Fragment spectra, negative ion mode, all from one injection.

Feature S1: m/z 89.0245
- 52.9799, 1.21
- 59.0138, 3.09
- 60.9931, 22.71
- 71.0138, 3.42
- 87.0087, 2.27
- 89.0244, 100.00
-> Likely Dihydroxyacetone, O=C(CO)CO or a close isomer (C3H6O3, [M-H]-). Confidence 0.72. It comes off at 3.2 min. Energy setting: 30.
Possible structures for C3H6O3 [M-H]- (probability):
- 35% Dihydroxyacetone, O=C(CO)CO
- 15% Lactic acid, CC(O)C(=O)O
- 7% 3-hydroxypropionic acid, O=C(O)CCO
- 43% other
Peaks:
- 59.0138 C2H3O2- (loss of CH2O)
- 60.9931 CHO3- (loss of C2H4)
- 71.0138 C3H3O2- (loss of H2O)
- 89.0244 precursor

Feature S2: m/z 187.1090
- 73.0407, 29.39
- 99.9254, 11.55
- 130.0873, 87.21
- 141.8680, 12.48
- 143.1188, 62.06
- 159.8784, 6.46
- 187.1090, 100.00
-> Tentatively Gly-Leu, CC(C)CC(NC(=O)CN)C(=O)O or a related isomer (C8H16N2O3, [M-H]-). Confidence 0.60. It comes off at 3.4 min. Energy setting: 30.
Possible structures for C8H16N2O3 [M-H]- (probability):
- 60% Gly-Leu, CC(C)CC(NC(=O)CN)C(=O)O
- 9% Gly-Ile, CCC(C)C(NC(=O)CN)C(=O)O
- 31% other
Peaks:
- 73.0407 C2H5N2O-
- 130.0873 C6H12NO2- (loss of C2H3NO)
- 143.1188 C7H15N2O- (loss of CO2)
- 187.1090 precursor

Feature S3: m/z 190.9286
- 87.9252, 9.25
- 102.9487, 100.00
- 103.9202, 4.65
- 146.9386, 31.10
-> Reads as inorganic or metal-containing ion. Confidence 0.80. It comes off at 3.4 min. Energy setting: 30.

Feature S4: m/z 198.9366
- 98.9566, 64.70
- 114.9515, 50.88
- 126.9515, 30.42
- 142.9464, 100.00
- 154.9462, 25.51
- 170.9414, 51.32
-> Reads as inorganic or metal-containing ion. Confidence 0.80. It comes off at 3.8 min. Energy setting: 30.

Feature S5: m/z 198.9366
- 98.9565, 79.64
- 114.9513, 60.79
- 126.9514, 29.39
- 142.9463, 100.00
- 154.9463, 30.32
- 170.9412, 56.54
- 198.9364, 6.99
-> Reads as inorganic or metal-containing ion. Confidence 0.80. It comes off at 4.0 min. Energy setting: 30.

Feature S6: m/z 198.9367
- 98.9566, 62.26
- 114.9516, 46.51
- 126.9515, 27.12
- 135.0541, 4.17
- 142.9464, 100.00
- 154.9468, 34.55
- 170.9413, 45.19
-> Reads as inorganic or metal-containing ion. Confidence 0.80. It comes off at 4.3 min. Energy setting: 30.

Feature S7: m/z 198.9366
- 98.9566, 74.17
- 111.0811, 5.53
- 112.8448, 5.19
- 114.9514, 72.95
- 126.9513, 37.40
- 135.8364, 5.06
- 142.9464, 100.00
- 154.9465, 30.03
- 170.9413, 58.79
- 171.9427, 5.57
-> Reads as inorganic or metal-containing ion. Confidence 0.80. It comes off at 4.6 min. Energy setting: 30.

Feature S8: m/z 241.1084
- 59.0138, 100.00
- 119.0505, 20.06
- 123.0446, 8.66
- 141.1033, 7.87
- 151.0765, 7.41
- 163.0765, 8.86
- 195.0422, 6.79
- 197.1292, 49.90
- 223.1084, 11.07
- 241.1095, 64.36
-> Tentative composition C12H17O5-. Confidence 0.85. It comes off at 4.7 min. Energy setting: 30.
Peaks:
- 59.0138 C2H3O2-
- 119.0505 C8H7O-
- 123.0446 C7H7O2-
- 151.0765 C9H11O2- (loss of C3H6O3)
- 163.0765 C10H11O2- (loss of C2H6O3)
- 241.1095 precursor

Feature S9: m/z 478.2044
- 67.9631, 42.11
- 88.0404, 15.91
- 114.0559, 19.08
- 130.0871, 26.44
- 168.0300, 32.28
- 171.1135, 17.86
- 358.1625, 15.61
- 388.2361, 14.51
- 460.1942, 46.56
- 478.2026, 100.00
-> Tentative composition C19H32N3O11-. Confidence 0.59. It comes off at 5.0 min. Energy setting: 30.
Peaks:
- 88.0404 C3H6NO2-
- 114.0559 C5H8NO2-
- 130.0871 C6H12NO2-
- 168.0300 C7H6NO4-
- 171.1135 C8H15N2O2-
- 358.1625 C15H24N3O7-
- 460.1942 C19H30N3O10- (loss of H2O)
- 478.2026 precursor

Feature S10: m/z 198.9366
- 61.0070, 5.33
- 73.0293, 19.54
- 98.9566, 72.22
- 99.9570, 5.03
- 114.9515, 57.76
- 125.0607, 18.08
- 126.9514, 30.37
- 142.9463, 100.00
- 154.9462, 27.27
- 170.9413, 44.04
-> Reads as inorganic or metal-containing ion. Confidence 0.80. It comes off at 5.1 min. Energy setting: 30.

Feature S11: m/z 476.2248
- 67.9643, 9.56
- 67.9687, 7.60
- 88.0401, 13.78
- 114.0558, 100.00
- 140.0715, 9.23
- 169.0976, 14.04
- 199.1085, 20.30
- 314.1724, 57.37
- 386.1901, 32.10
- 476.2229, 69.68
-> Mass differences fit C6H10O5 to 314.1724. Formula candidates: C20H34N3O10- (84% of fragment height). If C20H34N3O10-: peaks explained: 314.1724 C14H24N3O5-, 199.1085 C9H15N2O3-, 169.0976 C8H13N2O2-, 140.0715 C7H10NO2-, 114.0558 C5H8NO2-, 88.0401 C3H6NO2-. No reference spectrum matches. It comes off at 5.2 min. Energy setting: 30.

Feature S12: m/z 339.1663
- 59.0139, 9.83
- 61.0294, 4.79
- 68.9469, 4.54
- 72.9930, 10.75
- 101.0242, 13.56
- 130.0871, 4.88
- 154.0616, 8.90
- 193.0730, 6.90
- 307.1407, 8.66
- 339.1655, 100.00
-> Tentative composition C14H27O9-. Confidence 0.61. It comes off at 5.2 min. Energy setting: 30.
Possible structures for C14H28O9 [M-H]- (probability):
- 11% CCC(O)C(O)C(C)C(O)COC1OC(CO)C(O)C(O)C1O
- 5% CCOC1C(COCCO)OC(O)C(OCCO)C1OCCO
- 5% CC(O)C(O)C(O)C(CCO)OC1OC(CO)C(O)C(O)C1C
- 79% other
Peaks:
- 59.0139 C2H3O2-
- 61.0294 C2H5O2-
- 72.9930 C2HO3-
- 101.0242 C4H5O3-
- 307.1407 C13H23O8- (loss of CH4O)
- 339.1655 precursor

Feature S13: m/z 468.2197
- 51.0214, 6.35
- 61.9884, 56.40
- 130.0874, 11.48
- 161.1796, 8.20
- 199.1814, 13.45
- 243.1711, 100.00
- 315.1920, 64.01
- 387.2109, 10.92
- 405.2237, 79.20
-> Formula candidates: C18H34N3O11- (89% of fragment height). If C18H34N3O11-: fragments: 315.1920 C15H27N2O5-, 243.1711 C12H23N2O3-, 199.1814 C11H23N2O-, 130.0874 C6H12NO2-. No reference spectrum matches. It comes off at 5.3 min. Energy setting: 30.

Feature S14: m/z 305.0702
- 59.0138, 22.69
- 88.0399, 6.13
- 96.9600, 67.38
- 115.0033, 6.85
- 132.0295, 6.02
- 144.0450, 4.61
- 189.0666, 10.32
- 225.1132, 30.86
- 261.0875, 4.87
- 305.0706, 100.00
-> C12H17O7S-; most likely C12H18O7S as [M-H]-. No structure assigned. A better scan would help confirm this. Confidence 0.92. It comes off at 5.3 min. Energy setting: 30.
Possible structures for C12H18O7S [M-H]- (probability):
- 11% Sulfo jasmonate, O=C(O)CC1CCC(=O)C1CC=CCCOS(=O)(=O)O
- 5% CC(C=CCC1C(=O)CCC1CC(=O)O)OS(=O)(=O)O
- 84% other
Peaks:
- 59.0138 C2H3O2-
- 96.9600 HO4S-
- 115.0033 C4H3O4-
- 225.1132 C12H17O4- (loss of SO3)
- 305.0706 precursor

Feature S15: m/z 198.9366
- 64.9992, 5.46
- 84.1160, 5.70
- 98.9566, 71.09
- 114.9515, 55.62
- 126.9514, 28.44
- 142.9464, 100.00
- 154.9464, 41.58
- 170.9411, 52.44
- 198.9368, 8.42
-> Reads as inorganic or metal-containing ion. Confidence 0.80. It comes off at 5.3 min. Energy setting: 30.

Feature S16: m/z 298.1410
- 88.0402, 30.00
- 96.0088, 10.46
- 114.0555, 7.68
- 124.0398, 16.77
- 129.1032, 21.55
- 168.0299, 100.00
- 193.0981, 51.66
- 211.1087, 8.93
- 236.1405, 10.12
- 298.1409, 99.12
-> Tentative composition C13H20N3O5-. Confidence 0.65. It comes off at 5.5 min. Energy setting: 30.
Peaks:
- 88.0402 C3H6NO2-
- 96.0088 C4H2NO2-
- 114.0555 C5H8NO2-
- 124.0398 C6H6NO2-
- 129.1032 C6H13N2O-
- 168.0299 C7H6NO4-
- 193.0981 C10H13N2O2-
- 211.1087 C10H15N2O3- (loss of C3H5NO2)
- 236.1405 C12H18N3O2- (loss of CH2O3)
- 298.1409 precursor

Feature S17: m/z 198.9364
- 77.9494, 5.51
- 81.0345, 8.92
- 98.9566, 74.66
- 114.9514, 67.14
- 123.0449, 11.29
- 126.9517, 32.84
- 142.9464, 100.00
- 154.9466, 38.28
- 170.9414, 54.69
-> Reads as inorganic or metal-containing ion. Confidence 0.80. It comes off at 5.6 min. Energy setting: 30.

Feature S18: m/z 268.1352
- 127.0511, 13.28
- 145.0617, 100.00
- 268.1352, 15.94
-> No confident formula. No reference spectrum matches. It comes off at 5.7 min. Energy setting: 30.

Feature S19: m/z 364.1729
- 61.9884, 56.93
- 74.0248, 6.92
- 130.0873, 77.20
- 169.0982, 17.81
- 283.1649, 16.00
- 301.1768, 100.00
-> Tentative composition C14H26N3O8-. Confidence 0.71. It comes off at 5.7 min. Energy setting: 30.
Peaks:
- 74.0248 C2H4NO2-
- 130.0873 C6H12NO2-
- 169.0982 C8H13N2O2-

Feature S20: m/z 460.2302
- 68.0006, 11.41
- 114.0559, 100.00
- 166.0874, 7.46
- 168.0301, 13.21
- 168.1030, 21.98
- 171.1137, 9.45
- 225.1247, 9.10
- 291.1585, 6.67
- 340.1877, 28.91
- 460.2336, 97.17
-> Formula candidates: C20H34N3O9- (82% of fragment height). Top candidate: [M-H]- of C20H35N3O9. If C20H34N3O9-: main product ions: 340.1877 C16H26N3O5-, 225.1247 C11H17N2O3-, 171.1137 C8H15N2O2-, 168.1030 C9H14NO2-, 168.0301 C7H6NO4-, 166.0874 C9H12NO2-, 114.0559 C5H8NO2-. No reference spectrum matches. It comes off at 5.7 min. Energy setting: 30.

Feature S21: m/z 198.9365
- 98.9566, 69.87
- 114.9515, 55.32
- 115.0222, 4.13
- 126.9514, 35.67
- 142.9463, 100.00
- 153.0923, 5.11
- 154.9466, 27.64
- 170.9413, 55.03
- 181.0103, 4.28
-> Reads as inorganic or metal-containing ion. Confidence 0.80. It comes off at 5.8 min. Energy setting: 30.

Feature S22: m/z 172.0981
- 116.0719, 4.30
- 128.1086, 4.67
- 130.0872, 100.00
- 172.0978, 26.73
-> Tentatively N-acetyl-l-leucine, CC(=O)NC(CC(C)C)C(=O)O or a related isomer (C8H15NO3, [M-H]-). Class: Carboxylic acids and derivatives. Confidence 0.52. It comes off at 6.2 min. Energy setting: 30.
Possible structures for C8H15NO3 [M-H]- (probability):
- 52% N-acetyl-l-leucine, CC(=O)NC(CC(C)C)C(=O)O
- 19% N-Acetyl-allo-isoleucine, CCC(C)C(NC(C)=O)C(=O)O
- 29% other
Peaks:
- 116.0719 C5H10NO2- (loss of C3H4O)
- 128.1086 C7H14NO- (loss of CO2)
- 130.0872 C6H12NO2- (loss of C2H2O)
- 172.0978 precursor

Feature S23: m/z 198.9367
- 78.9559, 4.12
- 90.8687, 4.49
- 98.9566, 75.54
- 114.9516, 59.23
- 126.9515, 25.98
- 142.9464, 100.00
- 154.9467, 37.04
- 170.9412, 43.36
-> Reads as inorganic or metal-containing ion. Confidence 0.80. It comes off at 6.4 min. Energy setting: 30.

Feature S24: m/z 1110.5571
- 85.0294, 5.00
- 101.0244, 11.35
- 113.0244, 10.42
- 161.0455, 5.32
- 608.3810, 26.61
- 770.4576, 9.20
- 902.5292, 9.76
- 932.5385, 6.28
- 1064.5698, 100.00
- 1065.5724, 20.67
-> No confident formula. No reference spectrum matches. It comes off at 6.5 min. Energy setting: 30.

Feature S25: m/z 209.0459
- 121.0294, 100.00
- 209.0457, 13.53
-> Tentatively 4-[(2-hydroxyethoxy)carbonyl]benzoic acid, O=C(O)c1ccc(C(=O)OCCO)cc1 or a related isomer (C10H10O5, [M-H]-). Confidence 0.51. It comes off at 6.5 min. Energy setting: 30.
Possible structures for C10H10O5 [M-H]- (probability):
- 46% 4-[(2-hydroxyethoxy)carbonyl]benzoic acid, O=C(O)c1ccc(C(=O)OCCO)cc1
- 54% other
Peaks:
- 121.0294 C7H5O2- (loss of C3H4O3)
- 209.0457 precursor

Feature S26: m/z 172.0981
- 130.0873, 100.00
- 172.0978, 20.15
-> Tentatively N-acetyl-l-leucine, CC(=O)NC(CC(C)C)C(=O)O or a related isomer (C8H15NO3, [M-H]-). Confidence 0.52. It comes off at 6.5 min. Energy setting: 30.
Possible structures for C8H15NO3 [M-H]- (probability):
- 52% N-acetyl-l-leucine, CC(=O)NC(CC(C)C)C(=O)O
- 19% N-Acetyl-allo-isoleucine, CCC(C)C(NC(C)=O)C(=O)O
- 29% other
Peaks:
- 130.0873 C6H12NO2- (loss of C2H2O)
- 172.0978 precursor

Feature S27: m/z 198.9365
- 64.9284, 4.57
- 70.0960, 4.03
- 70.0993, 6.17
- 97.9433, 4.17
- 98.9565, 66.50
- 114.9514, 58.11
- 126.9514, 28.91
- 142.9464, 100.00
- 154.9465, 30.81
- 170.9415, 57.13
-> Reads as inorganic or metal-containing ion. Confidence 0.80. It comes off at 6.6 min. Energy setting: 30.

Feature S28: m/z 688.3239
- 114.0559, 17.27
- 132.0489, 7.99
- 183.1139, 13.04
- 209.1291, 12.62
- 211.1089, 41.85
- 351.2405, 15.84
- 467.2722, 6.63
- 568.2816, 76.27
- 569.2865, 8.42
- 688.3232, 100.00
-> No confident formula. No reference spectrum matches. It comes off at 6.9 min. Energy setting: 30.

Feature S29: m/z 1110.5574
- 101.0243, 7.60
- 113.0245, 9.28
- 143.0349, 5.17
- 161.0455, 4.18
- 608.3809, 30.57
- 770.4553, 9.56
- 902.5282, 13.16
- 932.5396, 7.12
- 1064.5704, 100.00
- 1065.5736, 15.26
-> No confident formula. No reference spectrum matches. It comes off at 7.0 min. Energy setting: 30.

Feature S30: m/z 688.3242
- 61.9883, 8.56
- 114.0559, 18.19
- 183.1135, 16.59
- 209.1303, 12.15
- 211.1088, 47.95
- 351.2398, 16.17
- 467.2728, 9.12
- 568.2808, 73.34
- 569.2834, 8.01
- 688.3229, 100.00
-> No confident formula. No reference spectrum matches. It comes off at 7.4 min. Energy setting: 30.

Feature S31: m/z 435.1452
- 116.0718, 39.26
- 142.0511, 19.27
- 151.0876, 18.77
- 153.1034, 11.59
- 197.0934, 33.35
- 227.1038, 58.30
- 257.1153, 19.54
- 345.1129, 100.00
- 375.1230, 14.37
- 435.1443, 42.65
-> Mass differences fit C2H4O2 to 375.1230. No confident formula. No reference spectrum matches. It comes off at 7.5 min. Energy setting: 30.

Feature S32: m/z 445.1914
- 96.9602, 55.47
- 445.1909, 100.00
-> Formula candidates: C22H29N4O4S- (75% of fragment height). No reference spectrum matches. It comes off at 8.1 min. Energy setting: 30.

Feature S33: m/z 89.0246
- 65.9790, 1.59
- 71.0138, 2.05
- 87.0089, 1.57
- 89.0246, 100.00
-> C3H5O3-; most likely C3H6O3 as [M-H]-. No structure assigned. It comes off at 8.2 min. Energy setting: 30.

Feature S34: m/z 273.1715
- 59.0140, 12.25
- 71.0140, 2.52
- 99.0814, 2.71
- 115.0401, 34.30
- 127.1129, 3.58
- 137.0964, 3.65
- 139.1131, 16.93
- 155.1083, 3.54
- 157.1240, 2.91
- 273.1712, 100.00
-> A weak lead: FA 14:1;O3, C14H26O5, [M-H]-. Confidence 0.65. It comes off at 8.5 min. Energy setting: 30.
Peaks:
- 59.0140 C2H3O2-
- 71.0140 C3H3O2-
- 99.0814 C6H11O-
- 115.0401 C5H7O3-
- 127.1129 C8H15O-
- 137.0964 C9H13O-
- 139.1131 C9H15O-
- 155.1083 C9H15O2-
- 157.1240 C9H17O2-
- 273.1712 precursor

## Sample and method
MS platform: Thermo Scientific Q Exactive Plus
Repository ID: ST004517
